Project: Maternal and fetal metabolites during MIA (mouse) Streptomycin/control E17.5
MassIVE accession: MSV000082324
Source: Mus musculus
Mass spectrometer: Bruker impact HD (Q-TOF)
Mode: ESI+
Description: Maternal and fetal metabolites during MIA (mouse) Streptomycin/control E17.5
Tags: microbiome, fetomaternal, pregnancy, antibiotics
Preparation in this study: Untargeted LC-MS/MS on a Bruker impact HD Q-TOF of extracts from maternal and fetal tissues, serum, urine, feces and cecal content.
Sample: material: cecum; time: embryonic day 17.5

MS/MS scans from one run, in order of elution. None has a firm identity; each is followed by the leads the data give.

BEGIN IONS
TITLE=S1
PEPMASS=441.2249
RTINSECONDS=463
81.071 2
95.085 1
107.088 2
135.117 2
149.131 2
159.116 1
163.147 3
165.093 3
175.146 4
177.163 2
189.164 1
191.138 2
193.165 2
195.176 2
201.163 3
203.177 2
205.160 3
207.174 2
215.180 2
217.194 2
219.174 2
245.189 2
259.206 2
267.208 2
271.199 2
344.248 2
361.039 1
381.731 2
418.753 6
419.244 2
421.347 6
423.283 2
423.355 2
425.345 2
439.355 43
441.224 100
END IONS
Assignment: Tentative composition C24H34NaO6+.

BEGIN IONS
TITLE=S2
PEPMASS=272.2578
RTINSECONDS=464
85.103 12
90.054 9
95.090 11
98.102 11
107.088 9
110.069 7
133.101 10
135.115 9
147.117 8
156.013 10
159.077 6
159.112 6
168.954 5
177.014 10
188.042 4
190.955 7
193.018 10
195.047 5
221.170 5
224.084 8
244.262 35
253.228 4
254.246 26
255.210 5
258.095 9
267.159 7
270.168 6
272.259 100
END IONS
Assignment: Tentative composition C16H34NO2+.

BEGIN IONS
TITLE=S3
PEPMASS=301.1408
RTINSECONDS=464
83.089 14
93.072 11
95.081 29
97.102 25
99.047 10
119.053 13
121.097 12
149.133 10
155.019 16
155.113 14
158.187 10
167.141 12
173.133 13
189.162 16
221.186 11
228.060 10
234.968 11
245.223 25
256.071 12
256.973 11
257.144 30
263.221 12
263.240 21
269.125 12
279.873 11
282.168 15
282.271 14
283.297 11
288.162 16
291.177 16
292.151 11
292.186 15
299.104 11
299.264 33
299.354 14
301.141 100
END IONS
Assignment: Tentative composition C16H22NaO4+. The call may need more than this one scan. Much of the strong signal is not assigned to this ion.

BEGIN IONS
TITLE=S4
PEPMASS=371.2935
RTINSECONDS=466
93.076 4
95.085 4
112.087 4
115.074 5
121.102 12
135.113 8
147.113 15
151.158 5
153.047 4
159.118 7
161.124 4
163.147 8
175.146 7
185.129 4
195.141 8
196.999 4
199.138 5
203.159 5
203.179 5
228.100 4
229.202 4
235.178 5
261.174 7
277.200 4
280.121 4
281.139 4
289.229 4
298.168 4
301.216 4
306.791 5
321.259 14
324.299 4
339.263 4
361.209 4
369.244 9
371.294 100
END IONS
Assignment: Tentative composition C25H39O2+.

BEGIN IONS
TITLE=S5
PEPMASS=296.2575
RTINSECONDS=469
81.062 4
97.066 4 C6H9O+
109.101 3
110.061 13 C6H8NO+
119.083 4
122.057 3
124.072 4
136.930 3
147.120 3
152.011 3
170.061 3
175.145 3
181.124 3
208.132 3
228.978 3
246.989 3
250.257 9
254.126 4
254.176 3
256.138 3
263.094 3
263.131 13
265.147 6
272.135 4
274.832 3
275.126 11
276.131 3
278.082 3
278.248 100 C18H32NO+ (loss of H2O)
279.254 21
280.263 4
281.140 5
284.146 3
293.106 3
294.241 6
296.260 47 precursor
END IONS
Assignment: Tentative composition C18H34NO2+. (p = 0.53)

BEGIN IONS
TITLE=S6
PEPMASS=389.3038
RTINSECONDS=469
119.090 7
131.083 6
133.099 6
137.121 6
143.110 9
146.107 9
149.098 8
149.136 8
175.149 16 C13H19+
177.131 6
187.150 8
189.167 9
199.148 6 C15H19+
205.162 6
206.116 6
207.137 6 C13H19O2+
214.951 7
217.194 7 C16H25+
221.156 9
223.144 6
237.184 6 C15H25O2+
243.144 6
261.191 7
275.214 6
289.223 9
321.255 8
328.261 7
339.267 9 C24H35O+ (loss of CH6O2)
339.414 8
360.430 6
369.285 8
371.294 100 C25H39O2+ (loss of H2O)
372.262 9
374.247 6
387.200 8
389.299 10
END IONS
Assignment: Tentative composition C25H41O3+. Likely class: Steroids and steroid derivatives. (p = 0.84)

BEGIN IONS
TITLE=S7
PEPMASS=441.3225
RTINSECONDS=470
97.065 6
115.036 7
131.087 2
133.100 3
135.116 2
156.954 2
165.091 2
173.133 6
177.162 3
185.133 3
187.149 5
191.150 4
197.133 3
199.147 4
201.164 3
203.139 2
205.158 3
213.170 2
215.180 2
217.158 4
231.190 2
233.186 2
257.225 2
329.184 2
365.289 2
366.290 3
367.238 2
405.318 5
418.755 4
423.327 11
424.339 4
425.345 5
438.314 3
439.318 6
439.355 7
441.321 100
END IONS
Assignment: Mass differences fit C2H5NO2 to 366.290. By mass alone: 173.133 C13H17+, 131.087 C10H11+.

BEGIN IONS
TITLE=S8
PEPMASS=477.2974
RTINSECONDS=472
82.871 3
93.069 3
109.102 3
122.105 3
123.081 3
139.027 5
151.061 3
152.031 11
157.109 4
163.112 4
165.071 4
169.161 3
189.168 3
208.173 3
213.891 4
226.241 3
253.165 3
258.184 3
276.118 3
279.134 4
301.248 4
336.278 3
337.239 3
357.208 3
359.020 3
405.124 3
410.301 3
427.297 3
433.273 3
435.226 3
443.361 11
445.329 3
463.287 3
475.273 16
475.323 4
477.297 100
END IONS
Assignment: The ion is C29H42NaO4+. Another ion of the same compound would help confirm this.

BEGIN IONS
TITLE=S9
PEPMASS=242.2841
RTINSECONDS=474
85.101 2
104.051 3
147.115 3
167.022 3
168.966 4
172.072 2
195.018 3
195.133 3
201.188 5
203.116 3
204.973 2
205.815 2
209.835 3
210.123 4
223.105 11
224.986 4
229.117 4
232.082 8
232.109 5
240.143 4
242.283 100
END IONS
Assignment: Tentative composition C16H36N+.

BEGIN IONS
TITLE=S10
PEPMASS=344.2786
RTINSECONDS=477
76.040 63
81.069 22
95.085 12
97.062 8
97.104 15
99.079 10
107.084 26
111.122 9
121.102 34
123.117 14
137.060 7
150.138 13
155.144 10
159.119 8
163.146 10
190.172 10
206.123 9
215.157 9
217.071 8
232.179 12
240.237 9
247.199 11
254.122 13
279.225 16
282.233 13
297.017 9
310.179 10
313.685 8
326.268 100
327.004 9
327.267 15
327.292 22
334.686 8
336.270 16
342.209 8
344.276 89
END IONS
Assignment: Mass differences fit H2O to 326.268. Formula candidates: C19H38NO4+ 0.94. If right, neutral C19H37NO4, [M+H]+. If C19H38NO4+: fragment formulas: 326.268 C19H36NO3+, 155.144 C10H19O+, 137.060 C8H9O2+, 123.117 C9H15+, 121.102 C9H13+, 99.079 C6H11O+, 95.085 C7H11+, 81.069 C6H9+, 76.040 C2H6NO2+. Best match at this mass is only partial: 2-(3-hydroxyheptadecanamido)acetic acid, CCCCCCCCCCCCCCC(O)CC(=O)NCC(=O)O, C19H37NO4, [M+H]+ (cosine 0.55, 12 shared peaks).

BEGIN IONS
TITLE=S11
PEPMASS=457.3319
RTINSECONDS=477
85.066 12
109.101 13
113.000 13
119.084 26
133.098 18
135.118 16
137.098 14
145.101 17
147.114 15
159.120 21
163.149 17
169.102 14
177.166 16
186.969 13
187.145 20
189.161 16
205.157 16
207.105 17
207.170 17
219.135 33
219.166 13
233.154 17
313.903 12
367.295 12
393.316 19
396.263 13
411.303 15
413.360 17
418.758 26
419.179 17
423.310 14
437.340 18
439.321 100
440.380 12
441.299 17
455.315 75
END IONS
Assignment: The ion is C29H45O4+.

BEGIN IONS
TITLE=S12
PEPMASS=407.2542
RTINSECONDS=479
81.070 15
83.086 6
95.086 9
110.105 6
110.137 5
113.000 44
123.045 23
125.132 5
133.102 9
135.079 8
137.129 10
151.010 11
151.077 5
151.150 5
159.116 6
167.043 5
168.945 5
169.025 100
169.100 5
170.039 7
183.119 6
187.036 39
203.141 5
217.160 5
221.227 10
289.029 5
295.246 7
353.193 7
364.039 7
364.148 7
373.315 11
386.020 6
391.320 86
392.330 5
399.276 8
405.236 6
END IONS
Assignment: By mass alone: 133.102 C10H13+, 125.132 C9H17+, 123.045 C7H7O2+, 95.086 C7H11+, 83.086 C6H11+, 81.070 C6H9+.

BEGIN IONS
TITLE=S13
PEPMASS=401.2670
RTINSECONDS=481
109.099 4
121.098 6
123.044 10 C7H7O2+
123.080 4 C8H11O+
134.999 6
135.121 6
143.019 7
145.099 4
151.075 100 C9H11O2+
151.098 5 C6H15O4+
152.078 11
159.118 6 C12H15+
165.084 4
177.090 4 C11H13O2+
177.162 4
190.093 7
191.105 28
195.129 4
203.083 5
222.980 4
255.212 4
263.199 10 C17H27O2+
264.200 4
338.269 4
341.245 5 C23H33O2+ (loss of C2H4O2)
359.250 4
366.272 4
369.349 4
377.237 5
378.677 4
381.211 5
383.261 16 C25H35O3+ (loss of H2O)
383.711 5
399.260 9
399.302 9
401.269 46 precursor
END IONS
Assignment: Tentative composition C25H37O4+. (p = 0.64).
Chance of each structure for C25H36O4 [M+H]+: 11'-carboxy-gamma-tocotrienol, CC(=CCCC1(C)CCc2cc(O)c(C)c(C)c2O1)CCC=C(C)CCC(=O)O 0.38 | something else 0.62

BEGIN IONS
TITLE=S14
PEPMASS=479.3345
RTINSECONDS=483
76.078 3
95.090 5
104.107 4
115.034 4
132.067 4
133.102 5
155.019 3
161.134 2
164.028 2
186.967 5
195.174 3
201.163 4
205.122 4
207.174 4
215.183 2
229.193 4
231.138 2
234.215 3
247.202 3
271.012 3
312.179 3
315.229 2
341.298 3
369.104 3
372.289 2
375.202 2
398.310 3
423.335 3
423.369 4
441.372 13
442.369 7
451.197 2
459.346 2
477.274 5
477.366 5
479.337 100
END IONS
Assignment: By mass alone: 133.102 C10H13+, 104.107 C5H14NO+. Commonly read as 104.107 (choline), though other structures fit.

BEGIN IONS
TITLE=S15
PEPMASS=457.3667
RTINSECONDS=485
95.089 11
109.099 6
119.086 6 C9H11+
121.101 8 C9H13+
133.102 8 C10H13+
135.115 5
147.118 4 C11H15+
159.116 4 C12H15+
161.130 5
164.150 5
173.130 5
175.148 12 C13H19+
177.165 5 C13H21+
187.151 10
189.163 12 C14H21+
193.160 6 C13H21O+
201.163 11 C15H21+
203.178 10 C15H23+
215.179 7 C16H23+
217.200 6
221.190 7 C15H25O+
233.195 5
247.208 6 C17H27O+
261.185 5 C17H25O2+
315.180 5
410.352 4
418.753 4
421.344 12 C30H45O+ (loss of 2 H2O)
425.339 6 C29H45O2+ (loss of CH4O)
437.338 7
438.345 5
439.359 11 C30H47O2+ (loss of H2O)
441.325 13
455.304 7
455.352 32
457.367 100 precursor
END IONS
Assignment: The ion is C30H49O3+. (p = 0.97)

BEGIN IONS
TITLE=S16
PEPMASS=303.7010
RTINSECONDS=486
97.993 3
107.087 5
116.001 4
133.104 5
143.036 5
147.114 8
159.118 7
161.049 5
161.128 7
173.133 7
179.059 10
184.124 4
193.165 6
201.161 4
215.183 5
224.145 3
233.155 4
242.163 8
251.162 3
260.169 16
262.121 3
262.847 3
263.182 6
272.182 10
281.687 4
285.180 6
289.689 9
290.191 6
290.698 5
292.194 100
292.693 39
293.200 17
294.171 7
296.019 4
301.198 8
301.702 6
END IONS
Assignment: Unassigned.
